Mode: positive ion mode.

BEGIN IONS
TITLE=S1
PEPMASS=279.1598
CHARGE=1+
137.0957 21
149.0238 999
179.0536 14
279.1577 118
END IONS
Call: Likely formula C16H22O4 ([M+H]+, ion C16H23O4+). Likely class: Benzene and substituted derivatives. Confidence 0.80. It comes off at 12.1 min.
Chance of each structure for C16H22O4 [M+H]+: Dibutyl phthalate, CCCCOC(=O)c1ccccc1C(=O)OCCCC (26%) | Diisobutyl phthalate, CC(C)COC(=O)c1ccccc1C(=O)OCC(C)C (4%) | Octyl hydrogen phthalate, CCCCCCCCOC(=O)c1ccccc1C(=O)O (4%) | none of these (66%)
Fragment ions: 279.1577 = C16H23O4+ (precursor) | 149.0238 = C8H5O3+ loss of C8H18O

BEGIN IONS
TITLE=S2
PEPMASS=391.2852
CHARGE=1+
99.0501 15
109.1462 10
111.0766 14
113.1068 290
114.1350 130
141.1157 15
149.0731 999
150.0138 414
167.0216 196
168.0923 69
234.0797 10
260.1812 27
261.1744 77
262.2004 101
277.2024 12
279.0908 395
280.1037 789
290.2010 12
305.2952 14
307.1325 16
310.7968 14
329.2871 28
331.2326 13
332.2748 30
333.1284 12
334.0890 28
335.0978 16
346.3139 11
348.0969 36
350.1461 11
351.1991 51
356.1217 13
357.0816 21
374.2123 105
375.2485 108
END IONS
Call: Best ion formula, uncertain: C24H39O4+. A better scan would help confirm this. Some main peaks are unassigned, so the spectrum may be mixed. It comes off at 12.2 min.

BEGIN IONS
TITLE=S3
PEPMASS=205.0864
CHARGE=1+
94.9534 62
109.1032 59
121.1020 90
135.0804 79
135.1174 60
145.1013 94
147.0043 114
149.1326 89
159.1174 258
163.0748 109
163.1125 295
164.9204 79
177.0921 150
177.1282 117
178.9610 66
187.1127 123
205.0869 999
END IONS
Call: Best ion formula, uncertain: C12H13O3+. A better scan would help confirm this. It comes off at 12.2 min.

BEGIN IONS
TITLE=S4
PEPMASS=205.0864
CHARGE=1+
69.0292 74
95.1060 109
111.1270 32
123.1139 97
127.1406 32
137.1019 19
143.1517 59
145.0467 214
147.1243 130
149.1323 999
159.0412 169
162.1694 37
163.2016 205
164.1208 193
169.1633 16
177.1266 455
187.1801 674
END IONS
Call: Best ion formula, uncertain: C12H13O3+. A better scan would help confirm this. Some main peaks are unassigned, so the spectrum may be mixed. It comes off at 12.2 min.

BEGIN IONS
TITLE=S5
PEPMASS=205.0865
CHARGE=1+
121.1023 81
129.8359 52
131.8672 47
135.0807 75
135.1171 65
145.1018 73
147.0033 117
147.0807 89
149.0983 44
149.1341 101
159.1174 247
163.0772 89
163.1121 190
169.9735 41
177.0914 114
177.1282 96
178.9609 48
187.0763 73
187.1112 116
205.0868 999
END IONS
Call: Best ion formula, uncertain: C12H13O3+. A better scan would help confirm this. It comes off at 12.3 min.

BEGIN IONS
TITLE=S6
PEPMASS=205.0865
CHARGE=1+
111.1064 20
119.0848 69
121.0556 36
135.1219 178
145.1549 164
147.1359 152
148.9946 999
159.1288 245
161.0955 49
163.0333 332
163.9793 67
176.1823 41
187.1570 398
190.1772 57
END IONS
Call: Best ion formula, uncertain: C12H13O3+. A better scan would help confirm this. Some main peaks are unassigned, so the spectrum may be mixed. It comes off at 12.4 min.

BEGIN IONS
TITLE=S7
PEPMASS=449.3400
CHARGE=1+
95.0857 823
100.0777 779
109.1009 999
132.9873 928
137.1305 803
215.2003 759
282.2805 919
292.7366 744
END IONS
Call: Best ion formula, uncertain: C26H45N2O4+. A better scan would help confirm this. Confidence 0.68. It comes off at 12.4 min.
Fragment ions: 282.2805 = C18H36NO+ loss of C8H9NO3 | 215.2003 = C13H27O2+ | 109.1009 = C8H13+ | 95.0857 = C7H11+

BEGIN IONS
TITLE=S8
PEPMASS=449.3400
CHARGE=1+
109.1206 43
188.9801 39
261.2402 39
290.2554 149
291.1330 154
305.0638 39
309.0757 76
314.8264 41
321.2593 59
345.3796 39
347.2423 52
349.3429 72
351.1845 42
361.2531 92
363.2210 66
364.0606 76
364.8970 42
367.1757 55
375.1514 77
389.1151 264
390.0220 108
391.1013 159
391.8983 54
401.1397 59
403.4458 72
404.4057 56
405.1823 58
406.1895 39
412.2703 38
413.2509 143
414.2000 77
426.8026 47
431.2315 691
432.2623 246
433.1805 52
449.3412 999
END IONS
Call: Best ion formula, uncertain: C26H45N2O4+. A better scan would help confirm this. Some main peaks are unassigned, so the spectrum may be mixed. It comes off at 12.4 min.

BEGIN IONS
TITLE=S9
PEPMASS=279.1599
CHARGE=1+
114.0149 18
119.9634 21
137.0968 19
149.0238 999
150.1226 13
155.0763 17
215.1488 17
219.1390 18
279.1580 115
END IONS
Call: Likely formula C16H22O4 ([M+H]+, ion C16H23O4+). Likely class: Benzene and substituted derivatives. Confidence 0.77. It comes off at 12.5 min.
Chance of each structure for C16H22O4 [M+H]+: Dibutyl phthalate, CCCCOC(=O)c1ccccc1C(=O)OCCCC (30%) | MEHP, CCCCC(CC)COC(=O)c1ccccc1C(=O)O (17%) | Diisobutyl phthalate, CC(C)COC(=O)c1ccccc1C(=O)OCC(C)C (13%) | Octyl hydrogen phthalate, CCCCCCCCOC(=O)c1ccccc1C(=O)O (6%) | none of these (34%)
Fragment ions: 279.1580 = C16H23O4+ (precursor) | 149.0238 = C8H5O3+ loss of C8H18O

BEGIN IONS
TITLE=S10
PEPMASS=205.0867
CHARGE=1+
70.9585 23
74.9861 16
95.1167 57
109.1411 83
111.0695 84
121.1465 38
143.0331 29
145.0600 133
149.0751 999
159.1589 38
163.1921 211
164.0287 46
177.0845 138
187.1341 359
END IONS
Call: Best ion formula, uncertain: C12H13O3+. A better scan would help confirm this. Some main peaks are unassigned, so the spectrum may be mixed. It comes off at 12.5 min.

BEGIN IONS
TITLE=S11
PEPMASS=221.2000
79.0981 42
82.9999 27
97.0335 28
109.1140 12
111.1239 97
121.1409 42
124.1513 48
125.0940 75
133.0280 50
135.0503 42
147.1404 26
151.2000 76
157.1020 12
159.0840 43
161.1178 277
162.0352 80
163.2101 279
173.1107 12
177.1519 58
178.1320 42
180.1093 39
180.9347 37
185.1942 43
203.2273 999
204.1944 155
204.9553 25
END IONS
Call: Best ion formula, uncertain: C14H25N2+. A better scan would help confirm this. Some main peaks are unassigned, so the spectrum may be mixed. It comes off at 12.7 min.

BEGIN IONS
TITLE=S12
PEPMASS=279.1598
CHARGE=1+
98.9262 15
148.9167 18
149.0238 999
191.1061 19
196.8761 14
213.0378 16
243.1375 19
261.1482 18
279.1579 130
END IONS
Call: Likely formula C16H22O4 ([M+H]+, ion C16H23O4+). Confidence 0.77. It comes off at 12.7 min.
Chance of each structure for C16H22O4 [M+H]+: Dibutyl phthalate, CCCCOC(=O)c1ccccc1C(=O)OCCCC (30%) | MEHP, CCCCC(CC)COC(=O)c1ccccc1C(=O)O (17%) | Diisobutyl phthalate, CC(C)COC(=O)c1ccccc1C(=O)OCC(C)C (13%) | Octyl hydrogen phthalate, CCCCCCCCOC(=O)c1ccccc1C(=O)O (6%) | none of these (34%)
Fragment ions: 279.1579 = C16H23O4+ (precursor) | 149.0238 = C8H5O3+ loss of C8H18O

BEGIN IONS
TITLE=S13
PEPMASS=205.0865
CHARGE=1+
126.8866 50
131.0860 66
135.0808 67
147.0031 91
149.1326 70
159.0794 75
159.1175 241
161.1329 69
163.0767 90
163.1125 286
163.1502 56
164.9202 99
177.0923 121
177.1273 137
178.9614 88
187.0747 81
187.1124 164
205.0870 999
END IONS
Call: Best ion formula, uncertain: C12H13O3+. A better scan would help confirm this. It comes off at 12.7 min.

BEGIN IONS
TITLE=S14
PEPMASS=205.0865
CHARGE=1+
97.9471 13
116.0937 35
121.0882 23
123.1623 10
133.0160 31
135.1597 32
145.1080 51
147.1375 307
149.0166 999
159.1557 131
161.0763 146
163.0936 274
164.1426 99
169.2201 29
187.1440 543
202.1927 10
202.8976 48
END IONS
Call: Best ion formula, uncertain: C12H13O3+. A better scan would help confirm this. Some main peaks are unassigned, so the spectrum may be mixed. It comes off at 12.7 min.

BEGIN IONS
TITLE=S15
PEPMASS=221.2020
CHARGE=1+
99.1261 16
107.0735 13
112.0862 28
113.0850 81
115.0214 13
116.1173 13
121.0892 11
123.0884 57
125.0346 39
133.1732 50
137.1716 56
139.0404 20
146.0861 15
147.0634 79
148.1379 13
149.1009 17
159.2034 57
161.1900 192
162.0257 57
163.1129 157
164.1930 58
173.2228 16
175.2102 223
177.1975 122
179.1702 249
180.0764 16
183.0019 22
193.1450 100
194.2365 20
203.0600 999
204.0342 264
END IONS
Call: Best ion formula, uncertain: C14H25N2+. A better scan would help confirm this. It comes off at 12.9 min.

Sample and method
Acquired on: LTQ Velos ETD
This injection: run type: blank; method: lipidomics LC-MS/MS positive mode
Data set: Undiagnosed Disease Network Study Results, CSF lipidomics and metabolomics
